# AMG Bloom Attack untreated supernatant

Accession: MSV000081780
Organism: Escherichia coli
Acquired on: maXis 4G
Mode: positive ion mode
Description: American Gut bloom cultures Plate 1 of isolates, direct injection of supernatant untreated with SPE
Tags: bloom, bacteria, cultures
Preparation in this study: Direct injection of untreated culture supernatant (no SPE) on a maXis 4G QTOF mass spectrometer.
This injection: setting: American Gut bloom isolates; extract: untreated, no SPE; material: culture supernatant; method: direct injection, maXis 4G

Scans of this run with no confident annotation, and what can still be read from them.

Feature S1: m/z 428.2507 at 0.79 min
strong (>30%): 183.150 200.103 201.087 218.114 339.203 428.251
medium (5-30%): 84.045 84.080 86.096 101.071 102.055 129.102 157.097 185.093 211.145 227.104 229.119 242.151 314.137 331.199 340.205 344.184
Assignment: Tentatively CC(C)CC(NC(=O)C1CCCN1)C(=O)NC(CCC(N)=O)C(=O)NC(C)C(=O)O or a related isomer (C19H33N5O6, [M+H]+). Class: Polypeptides.
Structure candidates for C19H33N5O6 [M+H]+, most likely first: CC(C)CC(NC(=O)C1CCCN1)C(=O)NC(CCC(N)=O)C(=O)NC(C)C(=O)O (0.32); CCC(C)C(NC(=O)C1CCCN1)C(=O)NC(CCC(N)=O)C(=O)NC(C)C(=O)O (0.25); other (0.43)

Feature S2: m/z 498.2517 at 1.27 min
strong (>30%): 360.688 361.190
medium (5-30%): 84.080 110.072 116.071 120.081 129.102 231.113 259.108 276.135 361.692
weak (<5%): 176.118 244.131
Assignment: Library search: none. Formula: undetermined. Small ions: 120.081 C8H10N+, 116.071 C5H10NO2+, 84.080 C5H10N+.

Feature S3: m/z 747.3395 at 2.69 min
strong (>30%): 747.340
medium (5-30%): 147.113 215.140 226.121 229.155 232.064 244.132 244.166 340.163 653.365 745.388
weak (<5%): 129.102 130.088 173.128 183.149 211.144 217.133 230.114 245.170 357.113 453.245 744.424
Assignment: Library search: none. Formula: undetermined.

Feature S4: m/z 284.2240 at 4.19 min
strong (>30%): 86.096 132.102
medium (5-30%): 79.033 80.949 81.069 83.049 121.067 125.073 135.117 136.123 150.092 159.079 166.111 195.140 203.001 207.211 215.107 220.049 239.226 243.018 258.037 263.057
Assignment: Fragments: 132.102 C6H14NO2+, 86.096 C5H12N+. Likely formula C16H29NO3 ([M+H]+, ion C16H30NO3+).

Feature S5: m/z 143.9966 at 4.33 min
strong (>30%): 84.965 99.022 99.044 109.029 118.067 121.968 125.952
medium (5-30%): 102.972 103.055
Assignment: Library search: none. Formula: undetermined. Small ions: 109.029 C6H5O2+.

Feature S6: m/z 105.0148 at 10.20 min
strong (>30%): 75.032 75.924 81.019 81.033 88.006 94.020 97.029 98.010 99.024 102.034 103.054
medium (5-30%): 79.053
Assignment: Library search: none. Formula: undetermined.

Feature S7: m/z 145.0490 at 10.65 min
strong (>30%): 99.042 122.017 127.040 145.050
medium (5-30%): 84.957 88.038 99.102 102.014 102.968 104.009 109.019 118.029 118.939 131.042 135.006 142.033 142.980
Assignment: Ion formula probably C6H9O4+. Another ion of the same compound would help confirm this. Much of the strong signal is not assigned to this ion.
